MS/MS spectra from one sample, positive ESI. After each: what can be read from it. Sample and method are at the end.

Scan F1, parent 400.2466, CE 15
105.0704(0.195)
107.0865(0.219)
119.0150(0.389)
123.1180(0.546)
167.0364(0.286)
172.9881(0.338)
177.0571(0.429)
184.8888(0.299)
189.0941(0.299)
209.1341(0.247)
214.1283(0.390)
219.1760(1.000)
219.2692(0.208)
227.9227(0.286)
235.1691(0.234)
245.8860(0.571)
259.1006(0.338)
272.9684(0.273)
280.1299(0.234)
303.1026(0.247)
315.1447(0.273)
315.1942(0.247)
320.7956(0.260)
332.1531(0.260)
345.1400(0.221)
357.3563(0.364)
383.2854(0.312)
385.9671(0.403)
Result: Low-mass fragments fit 123.1180 C9H15+, 107.0865 C8H11+, 105.0704 C8H9+. Formula: undetermined. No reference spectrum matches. Elutes at 7.7 min.

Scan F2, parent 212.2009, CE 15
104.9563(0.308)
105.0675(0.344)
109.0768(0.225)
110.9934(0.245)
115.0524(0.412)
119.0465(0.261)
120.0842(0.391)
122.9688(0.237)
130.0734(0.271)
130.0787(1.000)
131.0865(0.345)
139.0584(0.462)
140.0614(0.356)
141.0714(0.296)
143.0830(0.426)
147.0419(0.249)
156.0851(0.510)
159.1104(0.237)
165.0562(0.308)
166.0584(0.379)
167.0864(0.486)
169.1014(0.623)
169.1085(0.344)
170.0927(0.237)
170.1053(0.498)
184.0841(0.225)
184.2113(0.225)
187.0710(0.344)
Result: Tentative composition C13H26NO+. Some main peaks are unassigned, so the spectrum may be mixed. Elutes at 6.8 min.

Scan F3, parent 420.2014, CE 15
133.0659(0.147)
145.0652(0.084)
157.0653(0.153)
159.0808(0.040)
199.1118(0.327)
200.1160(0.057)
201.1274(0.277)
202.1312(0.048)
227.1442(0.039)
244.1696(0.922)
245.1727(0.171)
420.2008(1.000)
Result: [M+H]+ of C22H29NO7; a weak lead is O=C(O)C1OC(Oc2ccc3c(c2)C24CCCCC2C(C3)NCC4)C(O)C(O)C1O or something close to it. Class: Morphinans. Confidence 0.65. Elutes at 2.0 min.
Candidates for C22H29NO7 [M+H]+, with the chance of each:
  O=C(O)C1OC(Oc2ccc3c(c2)C24CCCCC2C(C3)NCC4)C(O)C(O)C1O: 65%
  O=C(O)C1OC(Oc2ccc3c(c2)C24CCNC(CC2)CC4CC3)C(O)C(O)C1O: 4%
  none of these: 31%
Peaks:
  133.0659: C9H9O+
  145.0652: C10H9O+
  157.0653: C11H9O+
  159.0808: C11H11O+
  199.1118: C14H15O+
  201.1274: C14H17O+
  227.1442: C16H19O+
  244.1696: C16H22NO+
  420.2008: C22H30NO7+ (precursor)

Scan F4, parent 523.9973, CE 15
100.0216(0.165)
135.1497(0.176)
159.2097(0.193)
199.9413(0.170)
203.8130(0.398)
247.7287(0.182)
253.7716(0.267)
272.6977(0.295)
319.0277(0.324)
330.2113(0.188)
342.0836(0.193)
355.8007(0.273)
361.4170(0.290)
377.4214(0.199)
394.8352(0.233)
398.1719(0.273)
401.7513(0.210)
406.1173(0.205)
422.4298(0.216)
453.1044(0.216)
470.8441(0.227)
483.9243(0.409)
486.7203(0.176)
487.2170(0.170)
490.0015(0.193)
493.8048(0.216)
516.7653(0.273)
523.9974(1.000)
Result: Tentative composition C10H17N5O14P3+. Some main peaks are unassigned, so the spectrum may be mixed. The spectrum may be mixed. Elutes at 11.0 min.

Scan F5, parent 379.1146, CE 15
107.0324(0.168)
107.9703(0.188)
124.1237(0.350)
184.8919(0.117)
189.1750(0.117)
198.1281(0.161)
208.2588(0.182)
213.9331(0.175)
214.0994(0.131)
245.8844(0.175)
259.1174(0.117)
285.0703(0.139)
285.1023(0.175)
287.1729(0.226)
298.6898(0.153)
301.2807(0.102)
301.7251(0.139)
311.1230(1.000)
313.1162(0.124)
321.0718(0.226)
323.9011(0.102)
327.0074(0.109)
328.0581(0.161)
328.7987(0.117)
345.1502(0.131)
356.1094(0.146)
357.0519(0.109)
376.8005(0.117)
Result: Tentative composition C20H20NaO6+. Some main peaks are unassigned, so the spectrum may be mixed. The spectrum may be mixed. Elutes at 9.9 min.

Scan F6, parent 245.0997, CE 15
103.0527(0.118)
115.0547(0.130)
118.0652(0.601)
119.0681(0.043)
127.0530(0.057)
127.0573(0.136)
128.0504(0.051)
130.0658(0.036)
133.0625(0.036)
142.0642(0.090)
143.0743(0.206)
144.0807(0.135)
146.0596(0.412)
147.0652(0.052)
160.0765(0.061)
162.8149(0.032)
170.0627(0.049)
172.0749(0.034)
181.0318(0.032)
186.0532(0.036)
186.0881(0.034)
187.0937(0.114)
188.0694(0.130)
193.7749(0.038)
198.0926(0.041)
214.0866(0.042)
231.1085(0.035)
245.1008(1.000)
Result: Low-mass fragments fit 118.0652 C8H8N+, 115.0547 C9H7+. Formula: undetermined. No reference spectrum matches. Elutes at 2.1 min.

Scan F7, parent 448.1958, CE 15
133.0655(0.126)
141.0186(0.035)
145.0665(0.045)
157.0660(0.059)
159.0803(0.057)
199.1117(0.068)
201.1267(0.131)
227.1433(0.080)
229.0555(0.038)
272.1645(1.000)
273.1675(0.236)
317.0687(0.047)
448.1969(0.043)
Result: Likely formula C23H29NO8 ([M+H]+, ion C23H30NO8+). Confidence 0.84. Elutes at 4.1 min.
Peaks:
  133.0655: C9H9O+
  157.0660: C11H9O+
  159.0803: C11H11O+
  199.1117: C14H15O+
  201.1267: C14H17O+
  227.1433: C16H19O+
  272.1645: C17H22NO2+
  448.1969: C23H30NO8+ (precursor)

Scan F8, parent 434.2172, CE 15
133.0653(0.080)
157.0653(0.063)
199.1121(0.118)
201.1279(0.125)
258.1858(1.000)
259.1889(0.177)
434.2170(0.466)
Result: [M+H]+ of C23H31NO7; a weak lead is dextrorphan O-glucuronide, CN1CCC23CCCCC2C1Cc1ccc(OC2OC(C(=O)O)C(O)C(O)C2O)cc13 or something close to it. Class: Morphinans. Confidence 0.67. Elutes at 2.0 min.
Candidates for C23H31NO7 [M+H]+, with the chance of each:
  dextrorphan O-glucuronide, CN1CCC23CCCCC2C1Cc1ccc(OC2OC(C(=O)O)C(O)C(O)C2O)cc13: 67%
  C[N+]1(C2OC(C(=O)[O-])C(O)C(O)C2O)CCC23CCCCC2C1Cc1ccc(O)cc13 (in silico): 3%
  none of these: 30%
Peaks:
  133.0653: C9H9O+
  157.0653: C11H9O+
  199.1121: C14H15O+
  201.1279: C14H17O+
  258.1858: C17H24NO+
  434.2170: C23H32NO7+ (precursor)

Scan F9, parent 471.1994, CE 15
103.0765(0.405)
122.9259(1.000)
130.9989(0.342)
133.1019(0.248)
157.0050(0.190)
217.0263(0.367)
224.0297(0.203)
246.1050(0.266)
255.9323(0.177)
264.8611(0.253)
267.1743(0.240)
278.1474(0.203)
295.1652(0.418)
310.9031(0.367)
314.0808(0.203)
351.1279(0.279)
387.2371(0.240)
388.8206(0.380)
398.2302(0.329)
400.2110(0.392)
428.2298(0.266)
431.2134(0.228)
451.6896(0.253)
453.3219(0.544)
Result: Precursor loses C6H8O6 to 295.1652. Low-mass fragments fit 133.1019 C10H13+, 103.0765 C5H11O2+. Formula: undetermined. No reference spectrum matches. Elutes at 8.1 min.

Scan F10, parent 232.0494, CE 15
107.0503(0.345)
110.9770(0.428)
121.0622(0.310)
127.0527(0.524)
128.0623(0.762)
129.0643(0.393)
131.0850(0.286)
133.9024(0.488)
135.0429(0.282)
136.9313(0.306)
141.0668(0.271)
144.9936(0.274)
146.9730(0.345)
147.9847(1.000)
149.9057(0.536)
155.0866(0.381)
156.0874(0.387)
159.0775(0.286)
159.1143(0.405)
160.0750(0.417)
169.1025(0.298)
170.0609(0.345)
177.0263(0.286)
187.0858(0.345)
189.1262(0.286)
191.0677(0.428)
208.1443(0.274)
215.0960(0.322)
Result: Formula: undetermined. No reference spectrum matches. Elutes at 3.2 min.

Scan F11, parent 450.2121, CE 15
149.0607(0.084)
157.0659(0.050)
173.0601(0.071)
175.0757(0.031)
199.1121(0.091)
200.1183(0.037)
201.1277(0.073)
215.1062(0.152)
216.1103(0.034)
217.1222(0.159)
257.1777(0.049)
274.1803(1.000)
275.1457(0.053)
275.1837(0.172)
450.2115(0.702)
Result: Likely formula C23H31NO8 ([M+H]+, ion C23H32NO8+). Confidence 0.81. Elutes at 2.0 min.
Candidates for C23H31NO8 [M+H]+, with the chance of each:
  C[N+]1([O-])CCC23CCCCC2C1Cc1ccc(OC2OC(C(=O)O)C(O)C(O)C2O)cc13 (in silico): 11%
  CN1CCC23CCCCC2C1C(O)c1ccc(OC2OC(C(=O)O)C(O)C(O)C2O)cc13: 11%
  none of these: 78%
Peaks:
  149.0607: C9H9O2+
  157.0659: C11H9O+
  173.0601: C11H9O2+
  199.1121: C14H15O+
  201.1277: C14H17O+
  215.1062: C14H15O2+
  217.1222: C14H17O2+
  274.1803: C17H24NO2+
  275.1457: C20H19O+
  450.2115: C23H32NO8+ (precursor)

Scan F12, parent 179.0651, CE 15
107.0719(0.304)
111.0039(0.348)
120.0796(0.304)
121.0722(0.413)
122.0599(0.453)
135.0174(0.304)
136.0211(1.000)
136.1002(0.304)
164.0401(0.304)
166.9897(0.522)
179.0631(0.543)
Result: Tentative composition C9H11N2S+. This spectrum alone may not be enough to confirm it. Elutes at 12.6 min.

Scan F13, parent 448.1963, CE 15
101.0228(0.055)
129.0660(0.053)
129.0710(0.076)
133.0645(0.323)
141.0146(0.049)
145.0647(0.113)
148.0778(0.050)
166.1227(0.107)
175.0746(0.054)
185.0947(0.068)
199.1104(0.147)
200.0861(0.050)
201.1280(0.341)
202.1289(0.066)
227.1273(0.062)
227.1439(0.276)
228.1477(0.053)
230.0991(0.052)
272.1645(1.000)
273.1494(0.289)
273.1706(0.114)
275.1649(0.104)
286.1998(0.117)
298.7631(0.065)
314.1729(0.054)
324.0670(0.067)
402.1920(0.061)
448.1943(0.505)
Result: Tentative composition C23H30NO8+. Confidence 0.63. Elutes at 3.4 min.
Peaks:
  101.0228: C4H5O3+
  129.0710: C10H9+
  133.0645: C9H9O+
  145.0647: C10H9O+
  166.1227: C10H16NO+
  175.0746: C11H11O2+
  185.0947: C13H13O+
  199.1104: C14H15O+
  201.1280: C14H17O+
  227.1273: C12H19O4+
  227.1439: C16H19O+
  272.1645: C17H22NO2+
  273.1494: C17H21O3+
  275.1649: C17H23O3+
  402.1920: C22H28NO6+ (loss of CH2O2)
  448.1943: C23H30NO8+ (precursor)

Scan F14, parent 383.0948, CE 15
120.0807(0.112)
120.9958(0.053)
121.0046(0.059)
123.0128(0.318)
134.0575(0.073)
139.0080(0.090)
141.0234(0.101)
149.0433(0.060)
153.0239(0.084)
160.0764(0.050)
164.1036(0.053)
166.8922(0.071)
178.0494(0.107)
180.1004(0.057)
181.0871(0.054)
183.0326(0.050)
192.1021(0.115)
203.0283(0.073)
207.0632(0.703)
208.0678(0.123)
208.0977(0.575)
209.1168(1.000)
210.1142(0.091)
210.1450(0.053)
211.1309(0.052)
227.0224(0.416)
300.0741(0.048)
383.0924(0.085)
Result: Precursor loses C6H8O6 to 207.0632. Low-mass fragments fit 120.0807 C8H10N+. Formula: undetermined. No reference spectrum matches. Elutes at 2.0 min.

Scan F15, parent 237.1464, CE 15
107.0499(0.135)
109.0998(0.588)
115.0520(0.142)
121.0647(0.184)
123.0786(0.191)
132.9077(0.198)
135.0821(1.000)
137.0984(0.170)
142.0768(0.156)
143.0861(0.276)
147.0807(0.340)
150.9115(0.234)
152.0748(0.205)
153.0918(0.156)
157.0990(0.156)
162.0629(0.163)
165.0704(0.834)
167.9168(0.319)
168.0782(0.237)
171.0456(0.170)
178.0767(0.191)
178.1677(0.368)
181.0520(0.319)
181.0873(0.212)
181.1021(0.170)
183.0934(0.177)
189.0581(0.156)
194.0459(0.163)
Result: Tentative composition C14H21O3+. This spectrum alone may not be enough to confirm it. Some main peaks are unassigned, so the spectrum may be mixed. Elutes at 6.5 min.

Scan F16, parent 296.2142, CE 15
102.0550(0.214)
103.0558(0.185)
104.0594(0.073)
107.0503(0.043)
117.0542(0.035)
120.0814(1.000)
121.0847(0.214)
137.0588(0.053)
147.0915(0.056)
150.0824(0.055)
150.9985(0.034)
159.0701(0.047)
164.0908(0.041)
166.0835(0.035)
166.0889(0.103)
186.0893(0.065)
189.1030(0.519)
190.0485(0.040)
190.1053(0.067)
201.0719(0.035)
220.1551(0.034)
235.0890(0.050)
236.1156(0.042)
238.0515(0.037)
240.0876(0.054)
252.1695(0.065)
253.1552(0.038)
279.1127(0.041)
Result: Low-mass fragments fit 120.0814 C8H10N+. Formula: undetermined. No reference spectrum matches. Elutes at 2.1 min.

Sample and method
Mass spectrometer: Waters SYNAPT G2-S
